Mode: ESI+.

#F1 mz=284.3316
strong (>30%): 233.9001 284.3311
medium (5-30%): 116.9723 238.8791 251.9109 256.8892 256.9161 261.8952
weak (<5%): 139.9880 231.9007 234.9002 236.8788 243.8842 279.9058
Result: Likely inorganic or metal-containing ion. It comes off at 7.5 min.

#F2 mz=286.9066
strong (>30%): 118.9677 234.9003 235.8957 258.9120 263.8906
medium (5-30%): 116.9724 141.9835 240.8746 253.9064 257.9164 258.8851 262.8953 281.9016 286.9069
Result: Likely inorganic or metal-containing ion. It comes off at 7.5 min.

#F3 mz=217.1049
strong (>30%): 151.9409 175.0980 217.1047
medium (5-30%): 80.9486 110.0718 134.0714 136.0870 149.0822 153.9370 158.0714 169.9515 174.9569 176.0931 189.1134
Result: Small ions: 136.0870 C7H10N3+, 134.0714 C7H8N3+, 110.0718 C5H8N3+. Often a marker: 110.0718 (histidine immonium); isomers are possible. It comes off at 7.5 min.

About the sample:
Organism or sample type: Mus musculus
Mass spectrometer: Q Exactive Plus
Study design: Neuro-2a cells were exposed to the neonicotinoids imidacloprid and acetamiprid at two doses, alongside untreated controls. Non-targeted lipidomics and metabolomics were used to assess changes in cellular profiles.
Treatment: imidacloprid
Strain: Neuro-2a
Material: cells
Dataset: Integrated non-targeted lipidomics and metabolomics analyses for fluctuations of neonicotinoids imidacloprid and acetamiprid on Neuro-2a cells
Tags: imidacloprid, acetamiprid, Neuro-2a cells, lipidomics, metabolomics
